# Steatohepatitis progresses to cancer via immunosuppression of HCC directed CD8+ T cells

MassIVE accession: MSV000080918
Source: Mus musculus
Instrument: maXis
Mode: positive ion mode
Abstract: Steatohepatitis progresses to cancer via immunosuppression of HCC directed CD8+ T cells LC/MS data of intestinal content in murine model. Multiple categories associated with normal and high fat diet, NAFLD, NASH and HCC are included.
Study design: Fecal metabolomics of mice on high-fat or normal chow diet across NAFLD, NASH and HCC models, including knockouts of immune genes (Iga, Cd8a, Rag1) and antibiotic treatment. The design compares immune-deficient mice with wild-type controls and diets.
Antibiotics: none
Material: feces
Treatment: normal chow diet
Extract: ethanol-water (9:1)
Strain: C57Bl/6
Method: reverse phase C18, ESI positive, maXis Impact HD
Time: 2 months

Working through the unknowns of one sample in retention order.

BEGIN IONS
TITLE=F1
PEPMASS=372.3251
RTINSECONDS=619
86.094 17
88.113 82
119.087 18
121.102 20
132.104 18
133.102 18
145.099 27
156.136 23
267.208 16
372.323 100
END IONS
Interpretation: Tentatively amylamine-C20:5, CCC=CCC=CCC=CCC=CCC=CCCCC(=O)NCCCCC or a related isomer (C25H41NO, [M+H]+). (p = 0.58).
Chance of each structure for C25H41NO [M+H]+: amylamine-C20:5, CCC=CCC=CCC=CCC=CCC=CCCCC(=O)NCCCCC (0.22); not listed (0.78)
Peaks: m/z 372.323 C25H42NO+ (precursor); m/z 156.136 C9H18NO+; m/z 145.099 C11H13+; m/z 121.102 C9H13+; m/z 119.087 C9H11+; m/z 88.113 C5H14N+; m/z 86.094 C5H12N+

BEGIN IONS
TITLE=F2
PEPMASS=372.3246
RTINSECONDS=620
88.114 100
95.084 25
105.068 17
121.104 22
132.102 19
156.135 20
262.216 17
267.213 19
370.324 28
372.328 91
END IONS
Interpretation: Ion formula probably C25H42NO+. A better scan would help confirm this. Much of the strong signal is not assigned to this ion.

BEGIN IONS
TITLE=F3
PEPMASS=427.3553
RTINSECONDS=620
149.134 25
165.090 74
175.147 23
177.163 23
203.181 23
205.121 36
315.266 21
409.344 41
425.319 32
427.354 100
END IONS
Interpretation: Ion formula probably C29H47O2+. (p = 0.88).
Peaks: m/z 427.354 C29H47O2+ (precursor); m/z 409.344 C29H45O+ loss of H2O; m/z 315.266 C22H35O+; m/z 205.121 C13H17O2+; m/z 177.163 C13H21+; m/z 175.147 C13H19+; m/z 165.090 C10H13O2+

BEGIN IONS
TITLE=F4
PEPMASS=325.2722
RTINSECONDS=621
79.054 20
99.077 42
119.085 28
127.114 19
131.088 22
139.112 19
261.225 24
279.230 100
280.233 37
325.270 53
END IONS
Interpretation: Ion formula probably C20H37O3+.

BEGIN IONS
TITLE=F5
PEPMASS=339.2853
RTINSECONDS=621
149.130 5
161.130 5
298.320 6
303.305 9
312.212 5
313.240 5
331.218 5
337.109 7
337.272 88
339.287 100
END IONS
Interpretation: The ion is C21H39O3+. A better scan would help confirm this.

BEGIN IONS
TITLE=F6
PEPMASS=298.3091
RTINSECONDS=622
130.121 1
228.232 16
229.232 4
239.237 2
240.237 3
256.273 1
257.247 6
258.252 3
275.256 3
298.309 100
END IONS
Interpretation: Tentatively amylamine-C14:0, CCCCCCCCCCCCCC(=O)NCCCCC or a related isomer (C19H39NO, [M+H]+).

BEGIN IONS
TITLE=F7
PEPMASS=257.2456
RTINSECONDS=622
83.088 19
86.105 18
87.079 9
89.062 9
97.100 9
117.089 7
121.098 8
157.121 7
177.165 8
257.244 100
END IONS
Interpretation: Ion formula probably C16H33O2+.

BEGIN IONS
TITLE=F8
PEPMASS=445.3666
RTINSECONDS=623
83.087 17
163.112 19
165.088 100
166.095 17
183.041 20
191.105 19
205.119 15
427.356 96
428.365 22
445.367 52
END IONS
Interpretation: Likely formula C29H48O3 ([M+H]+, ion C29H49O3+). (p = 0.75).
Peaks: m/z 445.367 C29H49O3+ (precursor); m/z 427.356 C29H47O2+ loss of H2O; m/z 191.105 C12H15O2+; m/z 165.088 C10H13O2+; m/z 163.112 C11H15O+; m/z 83.087 C6H11+

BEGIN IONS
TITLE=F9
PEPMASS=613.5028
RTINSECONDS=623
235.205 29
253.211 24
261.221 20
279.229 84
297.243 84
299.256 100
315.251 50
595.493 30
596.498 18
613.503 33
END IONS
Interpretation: Ion formula probably C36H69O7+.
Peaks: m/z 613.503 C36H69O7+ (precursor); m/z 595.493 C36H67O6+ loss of H2O; m/z 315.251 C18H35O4+; m/z 299.256 C18H35O3+; m/z 297.243 C18H33O3+; m/z 279.229 C18H31O2+; m/z 261.221 C18H29O+; m/z 235.205 C16H27O+

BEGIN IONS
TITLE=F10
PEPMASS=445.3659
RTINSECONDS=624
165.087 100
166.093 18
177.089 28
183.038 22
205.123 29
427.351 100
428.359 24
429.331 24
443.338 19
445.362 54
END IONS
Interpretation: Ion formula probably C29H49O3+.

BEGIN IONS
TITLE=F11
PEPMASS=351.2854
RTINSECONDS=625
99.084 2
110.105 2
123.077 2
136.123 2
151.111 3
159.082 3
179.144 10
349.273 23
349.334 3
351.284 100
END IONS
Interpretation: The ion is C20H40NaO3+. Another ion of the same compound would help confirm this.

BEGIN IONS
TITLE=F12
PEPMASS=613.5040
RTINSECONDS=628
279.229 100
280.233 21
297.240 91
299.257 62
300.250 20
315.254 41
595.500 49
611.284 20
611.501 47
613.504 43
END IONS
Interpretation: Ion formula probably C36H69O7+.
Peaks: m/z 613.504 C36H69O7+ (precursor); m/z 315.254 C18H35O4+; m/z 299.257 C18H35O3+; m/z 297.240 C18H33O3+; m/z 279.229 C18H31O2+

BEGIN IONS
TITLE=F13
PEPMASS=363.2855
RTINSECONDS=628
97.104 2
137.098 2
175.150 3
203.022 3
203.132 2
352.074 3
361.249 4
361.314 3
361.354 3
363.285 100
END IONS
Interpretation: The ion is C21H40NaO3+. Another ion of the same compound would help confirm this.

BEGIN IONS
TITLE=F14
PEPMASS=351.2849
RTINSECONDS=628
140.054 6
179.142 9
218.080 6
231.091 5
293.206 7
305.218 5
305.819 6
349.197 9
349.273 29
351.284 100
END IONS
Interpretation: The ion is C20H40NaO3+. Another ion of the same compound would help confirm this.

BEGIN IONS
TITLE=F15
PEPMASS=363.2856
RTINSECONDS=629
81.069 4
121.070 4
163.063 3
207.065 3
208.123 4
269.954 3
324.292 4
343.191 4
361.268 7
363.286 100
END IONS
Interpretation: The ion is C21H40NaO3+. Another ion of the same compound would help confirm this.

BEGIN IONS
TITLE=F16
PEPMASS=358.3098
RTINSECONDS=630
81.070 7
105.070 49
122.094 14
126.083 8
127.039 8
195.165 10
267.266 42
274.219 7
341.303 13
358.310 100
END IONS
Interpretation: Likely formula C24H39NO ([M+H]+, ion C24H40NO+). (p = 0.88).
Chance of each structure for C24H41NO2 [M+H-H2O]+: 9-hydroxy-N-(2-phenylethyl)hexadecanamide, CCCCCCCC(O)CCCCCCCC(=O)NCCc1ccccc1 (0.18); not listed (0.82)
Peaks: m/z 358.310 C24H40NO+ (precursor); m/z 267.266 C18H35O+ loss of C6H5N; m/z 105.070 C8H9+; m/z 81.070 C6H9+

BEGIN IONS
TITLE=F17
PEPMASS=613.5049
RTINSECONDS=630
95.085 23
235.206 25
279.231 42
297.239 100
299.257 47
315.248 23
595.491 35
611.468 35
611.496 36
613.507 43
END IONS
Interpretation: Ion formula probably C36H69O7+.
Peaks: m/z 613.507 C36H69O7+ (precursor); m/z 595.491 C36H67O6+ loss of H2O; m/z 315.248 C18H35O4+; m/z 299.257 C18H35O3+; m/z 297.239 C18H33O3+; m/z 279.231 C18H31O2+; m/z 235.206 C16H27O+; m/z 95.085 C7H11+

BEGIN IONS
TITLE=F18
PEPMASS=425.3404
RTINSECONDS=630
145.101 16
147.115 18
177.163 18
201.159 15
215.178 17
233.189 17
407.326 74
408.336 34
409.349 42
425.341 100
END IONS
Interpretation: Ion formula probably C29H45O2+. (p = 0.86).
Peaks: m/z 407.326 C29H43O+ loss of H2O; m/z 233.189 C16H25O+; m/z 215.178 C16H23+; m/z 177.163 C13H21+; m/z 147.115 C11H15+; m/z 145.101 C11H13+

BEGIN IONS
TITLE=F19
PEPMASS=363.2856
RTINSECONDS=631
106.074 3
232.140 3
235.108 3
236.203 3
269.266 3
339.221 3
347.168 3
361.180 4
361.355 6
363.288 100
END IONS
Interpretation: Ion formula probably C21H40NaO3+. Another ion of the same compound would help confirm this.

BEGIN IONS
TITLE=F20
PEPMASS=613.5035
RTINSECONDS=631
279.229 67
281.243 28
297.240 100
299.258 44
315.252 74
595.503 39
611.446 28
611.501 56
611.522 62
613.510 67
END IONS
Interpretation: Unassigned.

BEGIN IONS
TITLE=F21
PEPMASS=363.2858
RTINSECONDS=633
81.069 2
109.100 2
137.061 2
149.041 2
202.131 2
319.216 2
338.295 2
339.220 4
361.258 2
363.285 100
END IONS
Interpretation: Ion formula probably C21H40NaO3+. Another ion of the same compound would help confirm this.

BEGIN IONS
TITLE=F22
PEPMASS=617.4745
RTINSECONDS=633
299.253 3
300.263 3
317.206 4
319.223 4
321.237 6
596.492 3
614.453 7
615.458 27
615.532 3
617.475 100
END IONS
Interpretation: Ion formula probably C36H66NaO6+. A better scan would help confirm this.

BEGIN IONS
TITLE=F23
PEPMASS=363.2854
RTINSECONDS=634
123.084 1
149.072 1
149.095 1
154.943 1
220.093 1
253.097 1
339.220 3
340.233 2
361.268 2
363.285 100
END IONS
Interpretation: The ion is C21H40NaO3+. Another ion of the same compound would help confirm this.

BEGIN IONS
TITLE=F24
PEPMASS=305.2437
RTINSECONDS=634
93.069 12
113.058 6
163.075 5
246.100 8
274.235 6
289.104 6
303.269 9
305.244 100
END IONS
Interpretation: Ion formula probably C20H33O2+. A better scan would help confirm this.

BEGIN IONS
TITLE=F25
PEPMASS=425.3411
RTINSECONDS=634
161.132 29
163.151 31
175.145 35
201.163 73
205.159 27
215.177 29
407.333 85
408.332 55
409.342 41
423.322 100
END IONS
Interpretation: Ion formula probably C29H45O2+.

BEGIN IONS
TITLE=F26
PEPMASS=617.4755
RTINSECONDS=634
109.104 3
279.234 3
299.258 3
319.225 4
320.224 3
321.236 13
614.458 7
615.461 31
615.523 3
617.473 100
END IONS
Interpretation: Ion formula probably C36H66NaO6+. A better scan would help confirm this.

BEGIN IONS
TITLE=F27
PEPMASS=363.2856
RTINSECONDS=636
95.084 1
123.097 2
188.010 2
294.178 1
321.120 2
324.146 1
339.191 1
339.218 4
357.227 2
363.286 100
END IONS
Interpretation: The ion is C21H40NaO3+. Another ion of the same compound would help confirm this.

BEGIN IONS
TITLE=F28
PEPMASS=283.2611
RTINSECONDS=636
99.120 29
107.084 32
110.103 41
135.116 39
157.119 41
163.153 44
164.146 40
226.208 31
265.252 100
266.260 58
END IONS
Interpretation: The ion is C18H35O2+.

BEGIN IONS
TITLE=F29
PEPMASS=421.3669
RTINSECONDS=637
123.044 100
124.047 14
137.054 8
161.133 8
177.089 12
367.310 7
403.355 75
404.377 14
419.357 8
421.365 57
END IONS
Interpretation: Likely formula C27H48O3 ([M+H]+, ion C27H49O3+). (p = 0.75).
Peaks: m/z 421.365 C27H49O3+ (precursor); m/z 403.355 C27H47O2+ loss of H2O; m/z 177.089 C11H13O2+; m/z 161.133 C12H17+; m/z 123.044 C7H7O2+

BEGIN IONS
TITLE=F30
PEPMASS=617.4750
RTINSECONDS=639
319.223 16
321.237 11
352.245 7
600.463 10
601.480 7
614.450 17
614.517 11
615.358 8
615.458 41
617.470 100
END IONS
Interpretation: Ion formula probably C36H66NaO6+. A better scan would help confirm this.
